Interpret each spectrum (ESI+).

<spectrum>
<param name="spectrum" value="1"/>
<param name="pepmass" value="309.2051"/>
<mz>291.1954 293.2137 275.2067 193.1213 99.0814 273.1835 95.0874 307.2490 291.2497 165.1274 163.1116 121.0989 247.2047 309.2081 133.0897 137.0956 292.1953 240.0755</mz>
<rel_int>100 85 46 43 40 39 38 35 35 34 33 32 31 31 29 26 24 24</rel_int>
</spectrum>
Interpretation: Composition C18H29O4+; not identified further. This scan alone may not settle the call. Retention 5.7 min.

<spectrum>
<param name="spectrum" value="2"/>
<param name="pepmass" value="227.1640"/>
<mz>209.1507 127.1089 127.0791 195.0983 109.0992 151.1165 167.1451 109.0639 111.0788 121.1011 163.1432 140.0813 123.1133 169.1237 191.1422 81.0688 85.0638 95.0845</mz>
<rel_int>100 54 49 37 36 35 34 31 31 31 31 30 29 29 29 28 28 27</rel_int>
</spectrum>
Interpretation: Composition C13H23O3+; not identified further. Some main peaks are unassigned, so the spectrum may be mixed. Retention 5.7 min.

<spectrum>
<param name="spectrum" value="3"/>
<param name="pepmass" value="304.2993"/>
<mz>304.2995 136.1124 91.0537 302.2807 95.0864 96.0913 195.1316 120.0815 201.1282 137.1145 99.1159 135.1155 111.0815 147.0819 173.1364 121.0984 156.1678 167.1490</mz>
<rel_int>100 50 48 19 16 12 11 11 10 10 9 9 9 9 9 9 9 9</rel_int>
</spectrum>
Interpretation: Ion formula probably C21H38N+. This scan alone may not settle the call. Retention 5.7 min.

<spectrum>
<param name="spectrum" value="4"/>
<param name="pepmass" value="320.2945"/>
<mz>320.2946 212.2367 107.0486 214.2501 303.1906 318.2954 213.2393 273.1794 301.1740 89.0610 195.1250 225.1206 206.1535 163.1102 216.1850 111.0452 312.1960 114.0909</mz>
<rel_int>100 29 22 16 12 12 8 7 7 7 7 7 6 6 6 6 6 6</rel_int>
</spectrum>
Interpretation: Ion formula probably C21H38NO+. Retention 5.7 min.

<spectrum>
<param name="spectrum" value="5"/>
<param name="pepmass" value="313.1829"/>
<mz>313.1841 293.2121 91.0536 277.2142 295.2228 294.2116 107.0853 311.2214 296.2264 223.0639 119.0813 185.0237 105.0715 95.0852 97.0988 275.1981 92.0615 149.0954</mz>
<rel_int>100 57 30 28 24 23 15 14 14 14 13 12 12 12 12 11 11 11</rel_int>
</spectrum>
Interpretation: Fragments with one fitting formula: 119.0813 C4H11N2O2+, 107.0853 C8H11+, 95.0852 C7H11+, 91.0536 C7H7+. No formula scored well. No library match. Retention 5.8 min.

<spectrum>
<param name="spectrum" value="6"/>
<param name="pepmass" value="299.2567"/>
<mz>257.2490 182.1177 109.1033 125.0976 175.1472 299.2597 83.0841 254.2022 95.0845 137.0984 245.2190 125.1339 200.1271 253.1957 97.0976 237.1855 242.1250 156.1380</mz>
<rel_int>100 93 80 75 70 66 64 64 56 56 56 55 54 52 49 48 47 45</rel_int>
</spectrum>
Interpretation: Ion formula probably C18H35O3+. This scan alone may not settle the call. Some main peaks are unassigned, so the spectrum may be mixed. Retention 5.8 min.

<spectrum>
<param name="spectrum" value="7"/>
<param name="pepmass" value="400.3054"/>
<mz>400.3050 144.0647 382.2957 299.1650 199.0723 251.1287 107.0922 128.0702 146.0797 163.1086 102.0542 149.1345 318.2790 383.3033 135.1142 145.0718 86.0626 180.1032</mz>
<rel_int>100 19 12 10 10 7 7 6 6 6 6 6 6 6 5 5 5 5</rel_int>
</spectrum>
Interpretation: Ion formula probably C22H42NO5+. Retention 5.8 min.

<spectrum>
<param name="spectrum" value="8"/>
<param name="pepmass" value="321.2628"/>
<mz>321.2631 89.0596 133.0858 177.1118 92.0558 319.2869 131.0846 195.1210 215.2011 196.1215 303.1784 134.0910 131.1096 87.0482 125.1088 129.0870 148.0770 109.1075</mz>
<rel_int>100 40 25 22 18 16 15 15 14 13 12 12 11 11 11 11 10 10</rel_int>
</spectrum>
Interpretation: Ion formula probably C17H37O5+. This scan alone may not settle the call. Retention 5.8 min.

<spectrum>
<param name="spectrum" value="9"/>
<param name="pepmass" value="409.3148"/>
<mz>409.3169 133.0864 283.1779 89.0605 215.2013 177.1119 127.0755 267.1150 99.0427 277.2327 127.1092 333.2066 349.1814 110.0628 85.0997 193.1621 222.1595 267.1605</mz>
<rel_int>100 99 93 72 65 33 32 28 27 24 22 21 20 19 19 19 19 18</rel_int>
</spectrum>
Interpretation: Fragments with one fitting formula: 133.0864 C6H13O3+, 89.0605 C4H9O2+. No formula scored well. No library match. Retention 5.8 min.

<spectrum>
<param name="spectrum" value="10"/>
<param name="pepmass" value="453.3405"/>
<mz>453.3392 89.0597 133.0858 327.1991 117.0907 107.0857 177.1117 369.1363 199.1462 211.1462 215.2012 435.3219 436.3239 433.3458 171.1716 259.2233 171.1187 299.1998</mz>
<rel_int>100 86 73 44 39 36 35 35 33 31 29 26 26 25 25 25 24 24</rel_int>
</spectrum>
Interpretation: Ion formula probably C23H49O8+. This scan alone may not settle the call. Some main peaks are unassigned, so the spectrum may be mixed. Retention 5.9 min.

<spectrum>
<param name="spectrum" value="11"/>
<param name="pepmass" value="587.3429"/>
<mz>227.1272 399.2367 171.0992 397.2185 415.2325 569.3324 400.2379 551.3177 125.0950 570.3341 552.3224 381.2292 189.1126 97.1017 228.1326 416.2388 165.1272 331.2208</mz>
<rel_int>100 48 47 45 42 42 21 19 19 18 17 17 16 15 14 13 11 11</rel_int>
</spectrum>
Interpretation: Ion formula probably C30H51O11+. Retention 5.9 min.
Annotated peaks: m/z 97.1017 C7H13+ | m/z 165.1272 C11H17O+ | m/z 189.1126 C9H17O4+ | m/z 227.1272 C12H19O4+ | m/z 381.2292 C21H33O6+ | m/z 399.2367 C21H35O7+ | m/z 415.2325 C21H35O8+ | m/z 569.3324 C30H49O10+ (H2O lost)

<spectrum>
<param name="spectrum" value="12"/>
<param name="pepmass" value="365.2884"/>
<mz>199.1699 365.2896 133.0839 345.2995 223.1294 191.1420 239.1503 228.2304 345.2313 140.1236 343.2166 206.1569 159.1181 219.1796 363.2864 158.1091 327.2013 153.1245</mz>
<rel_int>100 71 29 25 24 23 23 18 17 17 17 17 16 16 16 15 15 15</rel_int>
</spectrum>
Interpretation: No formula scored well. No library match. Retention 5.9 min.

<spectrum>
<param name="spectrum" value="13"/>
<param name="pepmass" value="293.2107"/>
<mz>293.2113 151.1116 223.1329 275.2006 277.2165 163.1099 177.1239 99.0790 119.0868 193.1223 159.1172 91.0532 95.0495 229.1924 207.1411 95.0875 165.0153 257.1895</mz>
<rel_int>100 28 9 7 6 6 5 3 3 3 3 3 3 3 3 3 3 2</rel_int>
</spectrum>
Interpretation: Ion formula probably C18H29O3+. Retention 5.9 min.
Annotated peaks: m/z 91.0532 C7H7+ | m/z 95.0495 C6H7O+ | m/z 151.1116 C10H15O+ | m/z 159.1172 C12H15+ | m/z 193.1223 C12H17O2+ | m/z 223.1329 C13H19O3+ (C5H10 lost) | m/z 257.1895 C18H25O+ (2 H2O lost) | m/z 275.2006 C18H27O2+ (H2O lost) | m/z 293.2113 C18H29O3+ precursor

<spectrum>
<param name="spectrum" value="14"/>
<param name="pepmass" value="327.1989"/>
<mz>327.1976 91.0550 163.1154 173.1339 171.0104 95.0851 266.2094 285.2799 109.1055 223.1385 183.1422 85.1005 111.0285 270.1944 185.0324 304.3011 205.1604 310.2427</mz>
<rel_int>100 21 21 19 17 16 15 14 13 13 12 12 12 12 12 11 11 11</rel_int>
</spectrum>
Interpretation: Ion formula probably C18H31O3S+. Retention 6.0 min.

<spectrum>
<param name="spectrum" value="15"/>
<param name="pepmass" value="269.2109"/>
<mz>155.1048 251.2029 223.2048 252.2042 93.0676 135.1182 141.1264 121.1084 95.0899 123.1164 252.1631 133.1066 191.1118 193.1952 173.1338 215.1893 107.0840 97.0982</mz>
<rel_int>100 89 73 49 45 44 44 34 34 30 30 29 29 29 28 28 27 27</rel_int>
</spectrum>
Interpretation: Ion formula probably C16H29O3+. Some main peaks are unassigned, so the spectrum may be mixed. Retention 6.0 min.

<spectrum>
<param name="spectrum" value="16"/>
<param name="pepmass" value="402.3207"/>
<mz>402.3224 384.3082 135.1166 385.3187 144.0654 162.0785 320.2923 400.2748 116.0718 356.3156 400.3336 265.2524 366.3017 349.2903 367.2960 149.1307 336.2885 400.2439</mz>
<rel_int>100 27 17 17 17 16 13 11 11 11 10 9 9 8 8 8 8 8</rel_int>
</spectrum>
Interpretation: Ion formula probably C22H44NO5+. Retention 6.0 min.

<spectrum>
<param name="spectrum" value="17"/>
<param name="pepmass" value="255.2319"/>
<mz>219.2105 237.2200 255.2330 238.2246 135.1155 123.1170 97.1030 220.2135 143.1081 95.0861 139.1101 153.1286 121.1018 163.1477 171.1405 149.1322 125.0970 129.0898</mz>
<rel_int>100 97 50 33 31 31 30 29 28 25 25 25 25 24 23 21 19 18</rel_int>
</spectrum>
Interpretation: Composition C16H31O2+; not identified further. This scan alone may not settle the call. Retention 6.0 min.

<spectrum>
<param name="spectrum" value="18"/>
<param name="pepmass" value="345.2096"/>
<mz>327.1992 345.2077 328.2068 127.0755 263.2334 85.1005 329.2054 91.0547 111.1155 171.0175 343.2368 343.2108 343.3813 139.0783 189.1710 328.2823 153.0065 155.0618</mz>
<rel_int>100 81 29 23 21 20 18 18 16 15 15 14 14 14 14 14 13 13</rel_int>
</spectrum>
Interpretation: Ion formula probably C18H33O4S+. May be an in-source fragment. Some main peaks are unassigned, so the spectrum may be mixed. Retention 6.1 min.

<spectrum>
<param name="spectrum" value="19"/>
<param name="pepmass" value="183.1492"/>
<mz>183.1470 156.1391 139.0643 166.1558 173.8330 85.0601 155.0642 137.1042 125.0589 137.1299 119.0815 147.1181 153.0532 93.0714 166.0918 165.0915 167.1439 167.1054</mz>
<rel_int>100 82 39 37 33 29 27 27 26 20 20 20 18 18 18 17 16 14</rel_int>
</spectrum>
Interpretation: Neutral losses: HCN to 156.1391. Fragments with one fitting formula: 156.1391 C9H18NO+. No formula scored well. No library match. Retention 6.1 min.

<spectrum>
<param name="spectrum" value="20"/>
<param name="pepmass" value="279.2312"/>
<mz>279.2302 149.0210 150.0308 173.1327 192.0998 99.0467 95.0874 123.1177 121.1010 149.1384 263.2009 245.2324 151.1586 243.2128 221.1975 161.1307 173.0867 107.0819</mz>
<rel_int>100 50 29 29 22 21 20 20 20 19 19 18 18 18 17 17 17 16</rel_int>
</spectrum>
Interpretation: Composition C18H31O2+; not identified further. This scan alone may not settle the call. Some main peaks are unassigned, so the spectrum may be mixed. Retention 6.1 min.

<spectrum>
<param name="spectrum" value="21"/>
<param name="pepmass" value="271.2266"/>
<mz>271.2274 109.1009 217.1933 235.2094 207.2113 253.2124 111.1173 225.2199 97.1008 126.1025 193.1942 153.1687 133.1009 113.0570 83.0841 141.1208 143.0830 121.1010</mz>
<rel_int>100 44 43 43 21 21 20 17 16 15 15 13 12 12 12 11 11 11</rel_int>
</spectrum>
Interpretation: Composition C16H31O3+; not identified further. Retention 6.1 min.

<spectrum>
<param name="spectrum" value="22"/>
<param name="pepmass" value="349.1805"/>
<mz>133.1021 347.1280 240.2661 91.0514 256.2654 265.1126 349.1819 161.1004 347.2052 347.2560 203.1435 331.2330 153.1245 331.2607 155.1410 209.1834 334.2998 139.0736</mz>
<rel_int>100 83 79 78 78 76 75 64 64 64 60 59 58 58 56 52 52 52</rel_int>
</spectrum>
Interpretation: Ion formula probably C18H30NaO3S+. Another ion of the same compound would help confirm this. Retention 6.1 min.

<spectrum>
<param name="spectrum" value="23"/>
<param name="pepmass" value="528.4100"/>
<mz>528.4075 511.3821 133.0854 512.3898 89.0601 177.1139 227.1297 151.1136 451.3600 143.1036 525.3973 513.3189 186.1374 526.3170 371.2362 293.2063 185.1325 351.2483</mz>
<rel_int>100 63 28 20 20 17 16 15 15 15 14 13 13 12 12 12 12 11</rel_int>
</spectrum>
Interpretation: Ion formula probably C26H58NO9+. This scan alone may not settle the call. Retention 6.4 min.

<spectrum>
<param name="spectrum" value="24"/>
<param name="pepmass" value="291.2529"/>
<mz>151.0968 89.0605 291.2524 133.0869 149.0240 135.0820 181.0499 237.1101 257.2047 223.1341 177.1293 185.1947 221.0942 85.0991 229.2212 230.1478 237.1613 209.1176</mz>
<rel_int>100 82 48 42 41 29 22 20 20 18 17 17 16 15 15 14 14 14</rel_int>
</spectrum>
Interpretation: Ion C16H35O4+, likely [M+H]+ of C16H34O4; structure open. Some main peaks are unassigned, so the spectrum may be mixed. Retention 6.4 min.

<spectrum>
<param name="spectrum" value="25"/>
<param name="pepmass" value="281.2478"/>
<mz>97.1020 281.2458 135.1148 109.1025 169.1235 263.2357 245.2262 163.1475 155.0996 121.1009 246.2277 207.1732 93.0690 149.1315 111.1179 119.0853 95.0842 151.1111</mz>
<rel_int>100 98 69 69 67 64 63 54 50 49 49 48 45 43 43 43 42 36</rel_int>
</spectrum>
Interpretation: Likely the lipid FA 18:2 (C18H32O2, [M+H]+). Retention 6.4 min.

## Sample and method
Listed for the study as a whole: Homo sapiens, environmental samples
Mass spectrometer: maXis
Preparation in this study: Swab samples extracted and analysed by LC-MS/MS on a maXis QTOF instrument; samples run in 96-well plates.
Material: house floor surface
Project: Amazon skin and environmental samples
Keywords: Amazon, skin, environment
